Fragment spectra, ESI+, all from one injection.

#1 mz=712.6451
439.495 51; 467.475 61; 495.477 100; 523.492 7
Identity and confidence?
Tentative composition C43H86NO6+. Elutes at 25.9 min.

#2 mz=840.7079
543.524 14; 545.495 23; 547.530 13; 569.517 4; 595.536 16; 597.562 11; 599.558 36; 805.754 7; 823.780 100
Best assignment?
Tentative composition C53H94NO6+. Confidence 0.79. Elutes at 25.9 min.
Peaks:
- 599.558 C37H75O5+
- 597.562 C41H73O2+
- 595.536 C40H69NO2+•
- 545.495 C36H65O3+

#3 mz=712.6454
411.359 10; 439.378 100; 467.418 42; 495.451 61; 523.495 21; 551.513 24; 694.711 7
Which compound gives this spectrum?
Tentative composition C43H86NO6+. This scan alone may not settle the call. Elutes at 26.1 min.

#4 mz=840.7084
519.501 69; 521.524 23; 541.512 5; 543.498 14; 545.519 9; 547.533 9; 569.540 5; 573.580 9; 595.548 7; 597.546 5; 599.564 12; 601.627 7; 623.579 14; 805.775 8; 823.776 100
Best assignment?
Composition C53H94NO6+; not identified further. This scan alone may not settle the call. Elutes at 26.1 min.

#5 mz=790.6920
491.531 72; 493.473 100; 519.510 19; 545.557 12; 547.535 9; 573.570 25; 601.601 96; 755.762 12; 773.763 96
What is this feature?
Tentative composition C49H92NO6+. Elutes at 26.1 min.

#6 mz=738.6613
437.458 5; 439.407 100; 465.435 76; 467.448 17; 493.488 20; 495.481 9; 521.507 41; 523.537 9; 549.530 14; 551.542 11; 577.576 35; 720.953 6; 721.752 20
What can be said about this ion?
Composition C45H88NO6+; not identified further. This scan alone may not settle the call. Elutes at 26.1 min.

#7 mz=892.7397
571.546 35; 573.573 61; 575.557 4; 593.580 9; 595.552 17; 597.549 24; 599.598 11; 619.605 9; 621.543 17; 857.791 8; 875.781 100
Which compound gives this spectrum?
Tentative composition C57H98NO6+. Elutes at 26.2 min.

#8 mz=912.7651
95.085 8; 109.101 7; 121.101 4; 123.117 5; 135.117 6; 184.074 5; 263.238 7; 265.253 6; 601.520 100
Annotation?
Tentative composition C57H102NO7+. Elutes at 26.3 min.
Peaks:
- 601.520 C39H69O4+
- 265.253 C18H33O+
- 263.238 C18H31O+
- 135.117 C10H15+
- 123.117 C9H15+
- 121.101 C9H13+
- 109.101 C8H13+
- 95.085 C7H11+

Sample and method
MS platform: LTQ Velos ETD
Sample: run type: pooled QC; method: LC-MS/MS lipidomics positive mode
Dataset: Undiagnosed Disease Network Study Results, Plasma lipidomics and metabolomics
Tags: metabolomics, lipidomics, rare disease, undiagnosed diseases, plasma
